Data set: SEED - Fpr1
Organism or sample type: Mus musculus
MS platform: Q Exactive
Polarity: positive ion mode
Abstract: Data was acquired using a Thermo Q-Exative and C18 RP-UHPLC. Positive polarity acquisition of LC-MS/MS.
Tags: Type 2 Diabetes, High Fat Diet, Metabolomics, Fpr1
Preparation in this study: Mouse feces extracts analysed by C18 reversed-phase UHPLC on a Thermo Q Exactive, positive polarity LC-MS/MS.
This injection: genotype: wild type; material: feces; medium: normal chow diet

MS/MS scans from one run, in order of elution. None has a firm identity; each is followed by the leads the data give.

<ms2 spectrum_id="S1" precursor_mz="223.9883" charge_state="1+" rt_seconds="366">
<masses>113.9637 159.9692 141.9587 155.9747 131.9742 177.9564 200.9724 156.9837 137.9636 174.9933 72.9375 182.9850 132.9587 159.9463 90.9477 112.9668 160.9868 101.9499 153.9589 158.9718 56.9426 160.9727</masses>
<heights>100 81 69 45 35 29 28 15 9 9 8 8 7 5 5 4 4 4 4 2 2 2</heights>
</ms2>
Likely inorganic or metal-containing ion. Confidence 0.80.

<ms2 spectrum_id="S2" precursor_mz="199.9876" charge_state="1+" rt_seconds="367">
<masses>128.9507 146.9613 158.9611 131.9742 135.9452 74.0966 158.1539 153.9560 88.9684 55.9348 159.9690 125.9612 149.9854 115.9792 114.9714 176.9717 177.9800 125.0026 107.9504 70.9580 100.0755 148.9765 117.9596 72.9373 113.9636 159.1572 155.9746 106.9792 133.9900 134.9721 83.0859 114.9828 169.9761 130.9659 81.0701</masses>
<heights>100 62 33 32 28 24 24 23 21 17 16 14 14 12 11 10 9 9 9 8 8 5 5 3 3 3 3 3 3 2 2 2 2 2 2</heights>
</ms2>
Likely inorganic or metal-containing ion. Confidence 0.80.

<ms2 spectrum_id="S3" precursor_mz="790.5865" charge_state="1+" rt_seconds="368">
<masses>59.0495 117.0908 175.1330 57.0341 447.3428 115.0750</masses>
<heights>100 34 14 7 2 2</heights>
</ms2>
Likely CC(O)COC(C)COC(C)COC(C)COC(C)COC(C)COC(C)COC(C)COC(C)COC(C)COC(C)COC(C)COC(C)CO (C39H80O14, [M+NH4]+). Class: Organooxygen compounds. Confidence 0.77.
Annotated peaks: 57.0341 C3H5O+; 59.0495 C3H7O+; 117.0908 C6H13O2+; 175.1330 C9H19O3+
Chance of each structure for C39H80O14 [M+NH4]+: 0.77 CC(O)COC(C)COC(C)COC(C)COC(C)COC(C)COC(C)COC(C)COC(C)COC(C)COC(C)COC(C)COC(C)CO; 0.23 not listed

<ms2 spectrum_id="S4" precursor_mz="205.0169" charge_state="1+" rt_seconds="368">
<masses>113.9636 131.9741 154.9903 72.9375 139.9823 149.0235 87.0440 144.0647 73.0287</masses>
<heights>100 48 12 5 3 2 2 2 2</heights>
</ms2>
Likely inorganic or metal-containing ion. Confidence 0.80.

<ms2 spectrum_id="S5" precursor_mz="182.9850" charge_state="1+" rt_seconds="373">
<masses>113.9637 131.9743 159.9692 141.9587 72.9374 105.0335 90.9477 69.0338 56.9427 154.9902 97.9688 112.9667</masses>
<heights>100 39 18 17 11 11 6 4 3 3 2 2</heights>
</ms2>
Likely inorganic or metal-containing ion. Confidence 0.80.

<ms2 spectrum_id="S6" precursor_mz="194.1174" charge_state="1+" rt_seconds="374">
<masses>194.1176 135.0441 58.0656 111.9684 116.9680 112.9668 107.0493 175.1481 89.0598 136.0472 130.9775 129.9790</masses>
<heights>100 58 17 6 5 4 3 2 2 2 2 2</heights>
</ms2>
Tentatively (4-carboxyphenyl)methyl-trimethylazanium, C[N+](C)(C)Cc1ccc(C(=O)O)cc1 (C11H16NO2, [M]+). Confidence 0.57.
Annotated peaks: 58.0656 C3H8N+; 107.0493 C7H7O+ (loss of C4H9NO); 135.0441 C8H7O2+ (loss of C3H9N); 194.1176 C11H16NO2+ precursor
Chance of each structure for C11H16NO2 [M]+: 0.57 (4-carboxyphenyl)methyl-trimethylazanium, C[N+](C)(C)Cc1ccc(C(=O)O)cc1; 0.06 (3-carboxyphenyl)methyl-trimethylazanium, C[N+](C)(C)Cc1cccc(C(=O)O)c1; 0.37 not listed

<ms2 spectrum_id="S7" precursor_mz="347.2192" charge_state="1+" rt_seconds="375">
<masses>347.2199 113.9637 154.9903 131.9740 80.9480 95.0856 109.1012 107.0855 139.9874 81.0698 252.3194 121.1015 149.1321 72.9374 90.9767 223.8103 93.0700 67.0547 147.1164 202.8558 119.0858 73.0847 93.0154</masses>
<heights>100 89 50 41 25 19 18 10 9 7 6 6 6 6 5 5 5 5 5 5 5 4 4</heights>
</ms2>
The ion is C19H32NaO4+. This ion alone may not settle the call. Much of the strong signal is not assigned to this ion.

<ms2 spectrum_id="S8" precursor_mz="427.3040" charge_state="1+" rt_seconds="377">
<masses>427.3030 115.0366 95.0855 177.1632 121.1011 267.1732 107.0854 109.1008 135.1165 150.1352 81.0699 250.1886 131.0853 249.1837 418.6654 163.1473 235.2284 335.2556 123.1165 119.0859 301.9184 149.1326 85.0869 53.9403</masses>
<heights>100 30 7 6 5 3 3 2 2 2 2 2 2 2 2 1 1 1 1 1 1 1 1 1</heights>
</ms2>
Ion C22H44NaO6+, likely [M+Na]+ of C22H44O6; structure open. A better scan would help confirm this. Confidence 0.87.
Annotated peaks: 81.0699 C6H9+; 95.0855 C7H11+; 107.0854 C8H11+; 109.1008 C8H13+; 115.0366 C3H8NaO3+; 119.0859 C9H11+; 121.1011 C9H13+; 123.1165 C9H15+; 131.0853 C10H11+; 135.1165 C10H15+; 163.1473 C12H19+; 177.1632 C13H21+; 249.1837 C14H26NaO2+; 335.2556 C19H36NaO3+ (loss of C3H8O3); 427.3030 C22H44NaO6+ precursor

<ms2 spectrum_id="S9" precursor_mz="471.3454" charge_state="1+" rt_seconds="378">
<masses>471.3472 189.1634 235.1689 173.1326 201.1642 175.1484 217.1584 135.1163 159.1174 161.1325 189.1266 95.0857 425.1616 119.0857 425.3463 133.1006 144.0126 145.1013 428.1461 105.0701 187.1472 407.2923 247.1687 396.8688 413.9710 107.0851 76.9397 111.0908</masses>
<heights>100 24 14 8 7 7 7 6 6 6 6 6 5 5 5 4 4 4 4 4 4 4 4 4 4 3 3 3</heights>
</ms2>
Ion C30H47O4+, likely [M+H]+ of C30H46O4; structure open. Confidence 0.86.
Annotated peaks: 95.0857 C7H11+; 105.0701 C8H9+; 107.0851 C8H11+; 119.0857 C9H11+; 133.1006 C10H13+; 135.1163 C10H15+; 145.1013 C11H13+; 159.1174 C12H15+; 161.1325 C12H17+; 173.1326 C13H17+; 175.1484 C13H19+; 187.1472 C14H19+; 189.1266 C13H17O+; 189.1634 C14H21+; 201.1642 C15H21+; 217.1584 C15H21O+; 235.1689 C15H23O2+; 247.1687 C16H23O2+; 407.2923 C28H39O2+ (loss of C2H8O2); 471.3472 C30H47O4+ precursor
Chance of each structure for C30H46O4 [M+H]+: 0.48 enoxolone, CC1(C(=O)O)CCC2(C)CCC3(C)C(=CC(=O)C4C5(C)CCC(O)C(C)(C)C5CCC43C)C2C1; 0.08 Gypsogenin, CC1(C)CCC2(C(=O)O)CCC3(C)C(=CCC4C5(C)CCC(O)C(C)(C=O)C5CCC43C)C2C1; 0.08 Koetjapic acid, C=C(C)C1CCC2(C)C(CC=C3C4CC(C)(C(=O)O)CCC4(C)CCC32C)C1(C)CCC(=O)O; 0.04 Lantanolic acid, CC1(C)CCC2(C(=O)O)CCC3(C)C(=CCC4C56CCC(O)(OC5)C(C)(C)C6CCC43C)C2C1; 0.32 not listed

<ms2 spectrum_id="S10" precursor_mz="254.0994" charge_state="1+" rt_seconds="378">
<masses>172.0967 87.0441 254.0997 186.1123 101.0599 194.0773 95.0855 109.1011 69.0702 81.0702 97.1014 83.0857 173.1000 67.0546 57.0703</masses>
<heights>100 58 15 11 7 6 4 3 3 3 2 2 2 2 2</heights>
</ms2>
Tentatively 2-[acetyl(2-acetyloxyethyl)amino]ethyl acetate, CC(=O)OCCN(CCOC(C)=O)C(C)=O (C10H17NO5, [M+Na]+). Class: Carboxylic acids and derivatives. Confidence 0.65.
Annotated peaks: 87.0441 C4H7O2+; 101.0599 C5H9O2+; 172.0967 C8H14NO3+ (loss of C2H3NaO2); 186.1123 C9H16NO3+ (loss of CHNaO2); 254.0997 C10H17NNaO5+ precursor
Chance of each structure for C10H17NO5 [M+Na]+: 0.65 2-[acetyl(2-acetyloxyethyl)amino]ethyl acetate, CC(=O)OCCN(CCOC(C)=O)C(C)=O; 0.35 not listed

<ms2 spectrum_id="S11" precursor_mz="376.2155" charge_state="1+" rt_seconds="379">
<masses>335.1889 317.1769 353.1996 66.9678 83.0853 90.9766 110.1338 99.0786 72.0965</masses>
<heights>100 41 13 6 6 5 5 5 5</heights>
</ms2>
Small ions: 83.0853 C6H11+. Candidate ion formulas, none certain: C18H34NO5S+, score 0.12.

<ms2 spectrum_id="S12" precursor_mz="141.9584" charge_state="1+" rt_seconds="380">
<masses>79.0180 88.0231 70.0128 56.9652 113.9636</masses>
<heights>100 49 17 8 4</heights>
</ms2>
Likely inorganic or metal-containing ion. A better scan would help confirm this. Confidence 0.78.

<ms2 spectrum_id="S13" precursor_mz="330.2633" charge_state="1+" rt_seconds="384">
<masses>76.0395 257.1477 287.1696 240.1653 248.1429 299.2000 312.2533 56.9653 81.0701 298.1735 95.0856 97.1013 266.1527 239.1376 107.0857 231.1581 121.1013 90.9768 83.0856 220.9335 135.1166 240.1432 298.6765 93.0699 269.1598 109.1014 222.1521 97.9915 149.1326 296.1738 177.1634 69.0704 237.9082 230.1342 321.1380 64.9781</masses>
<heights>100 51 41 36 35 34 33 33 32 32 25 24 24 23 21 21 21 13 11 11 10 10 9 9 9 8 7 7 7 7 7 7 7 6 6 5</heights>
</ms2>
Ion C18H36NO4+, likely [M+H]+ of C18H35NO4; structure open.

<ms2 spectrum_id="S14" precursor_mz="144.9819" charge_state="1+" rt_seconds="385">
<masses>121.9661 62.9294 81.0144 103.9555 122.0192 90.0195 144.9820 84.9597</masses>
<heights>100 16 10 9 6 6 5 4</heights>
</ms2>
Likely inorganic or metal-containing ion. A better scan would help confirm this. Confidence 0.78.

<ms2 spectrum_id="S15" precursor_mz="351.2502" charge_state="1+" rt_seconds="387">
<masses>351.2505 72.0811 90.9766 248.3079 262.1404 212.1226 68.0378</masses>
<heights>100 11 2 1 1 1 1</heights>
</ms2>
The ion is C19H36NaO4+. This ion alone may not settle the call.

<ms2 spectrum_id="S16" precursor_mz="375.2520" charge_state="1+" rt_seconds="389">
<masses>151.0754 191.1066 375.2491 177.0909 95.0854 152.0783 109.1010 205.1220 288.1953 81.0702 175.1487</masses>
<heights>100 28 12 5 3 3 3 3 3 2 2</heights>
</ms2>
Tentatively CC(=CCCC1(C)CCc2cc(O)c(C)c(C)c2O1)CCCC(C)C(=O)O (C23H34O4, [M+H]+). Confidence 0.58.
Annotated peaks: 151.0754 C9H11O2+; 177.0909 C11H13O2+; 191.1066 C12H15O2+; 375.2491 C23H35O4+ precursor
Chance of each structure for C23H34O4 [M+H]+: 0.58 CC(=CCCC1(C)CCc2cc(O)c(C)c(C)c2O1)CCCC(C)C(=O)O; 0.42 not listed
